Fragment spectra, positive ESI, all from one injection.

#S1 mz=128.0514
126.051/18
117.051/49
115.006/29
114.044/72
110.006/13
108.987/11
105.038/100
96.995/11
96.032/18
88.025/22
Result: Tentative composition C6H10NS+. This scan alone may not settle the call. Some main peaks are unassigned, so the spectrum may be mixed. Retention time: 57 s.

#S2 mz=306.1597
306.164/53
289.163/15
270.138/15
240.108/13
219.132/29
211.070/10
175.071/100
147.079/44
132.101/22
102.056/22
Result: Neutral losses: 2 H2O to 270.138. Fragments with one fitting formula: 102.056 C4H8NO2+. Retention time: 58 s.

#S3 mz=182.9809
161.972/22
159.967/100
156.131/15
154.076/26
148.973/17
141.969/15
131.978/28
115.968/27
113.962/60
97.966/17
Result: Reads as inorganic or metal-containing ion. This scan alone may not settle the call. Retention time: 74 s.

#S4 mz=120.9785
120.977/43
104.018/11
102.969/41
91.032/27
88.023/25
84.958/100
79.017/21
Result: Neutral losses: H2O to 102.969, 2 H2O to 84.958. Retention time: 75 s.

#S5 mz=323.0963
320.954/8
295.104/26 [C15H16N2NaO3+]
278.101/13
277.095/100 [C15H14N2NaO2+]
251.076/9
233.064/15
207.099/8
207.053/13
189.042/12 [C11H6N2Na+]
144.005/7
Result: Tentative composition C16H16N2NaO4+. Retention time: 86 s.

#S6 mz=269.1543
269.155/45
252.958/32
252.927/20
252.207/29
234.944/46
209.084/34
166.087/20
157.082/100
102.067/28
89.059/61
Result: Fragments with one fitting formula: 89.059 C4H9O2+. Commonly read as 89.059 (polyethylene glycol unit), though other structures fit. Retention time: 89 s.

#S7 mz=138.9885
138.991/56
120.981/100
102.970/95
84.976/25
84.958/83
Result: Reads as inorganic or metal-containing ion. This scan alone may not settle the call. Retention time: 89 s.

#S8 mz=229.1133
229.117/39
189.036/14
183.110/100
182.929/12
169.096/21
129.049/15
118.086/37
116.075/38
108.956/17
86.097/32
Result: Fragments with one fitting formula: 118.086 C5H12NO2+, 86.097 C5H12N+. Commonly read as 86.097 (leucine or isoleucine immonium), though other structures fit. Retention time: 91 s.

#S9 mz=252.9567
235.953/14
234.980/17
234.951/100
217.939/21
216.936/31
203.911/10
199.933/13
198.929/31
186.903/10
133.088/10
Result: Reads as inorganic or metal-containing ion. This scan alone may not settle the call. Retention time: 97 s.

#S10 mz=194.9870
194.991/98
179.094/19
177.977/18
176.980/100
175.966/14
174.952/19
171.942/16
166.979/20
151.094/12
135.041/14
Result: Reads as inorganic or metal-containing ion. This scan alone may not settle the call. Retention time: 103 s.

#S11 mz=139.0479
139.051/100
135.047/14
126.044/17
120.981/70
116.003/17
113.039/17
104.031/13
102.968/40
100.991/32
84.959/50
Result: Reads as inorganic or metal-containing ion. Retention time: 109 s.

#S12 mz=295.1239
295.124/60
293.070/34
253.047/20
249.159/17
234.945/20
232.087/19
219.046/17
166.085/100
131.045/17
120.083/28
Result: No annotation. Retention time: 117 s.

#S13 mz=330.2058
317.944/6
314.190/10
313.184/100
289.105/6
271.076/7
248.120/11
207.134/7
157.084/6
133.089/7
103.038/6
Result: Tentative composition C20H28NO3+. This scan alone may not settle the call. Some main peaks are unassigned, so the spectrum may be mixed. Retention time: 119 s.

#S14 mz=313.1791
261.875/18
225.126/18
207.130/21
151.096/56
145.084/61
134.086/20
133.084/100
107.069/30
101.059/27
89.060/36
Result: Fragments with one fitting formula: 107.069 C4H11O3+, 89.060 C4H9O2+. Commonly read as 89.060 (polyethylene glycol unit), though other structures fit. Retention time: 122 s.

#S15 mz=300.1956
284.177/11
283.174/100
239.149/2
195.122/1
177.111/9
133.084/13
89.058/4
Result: Tentative composition C19H26NO2+. Some main peaks are unassigned, so the spectrum may be mixed. Retention time: 123 s.

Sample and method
Source: Homo sapiens
Mass spectrometer: maXis
This injection: method: C18 reverse phase, ESI positive, maXis; material: facial skin swab; extract: ethanol-water 1:1; clinical group: healthy
Data set: Shiseido skin samples
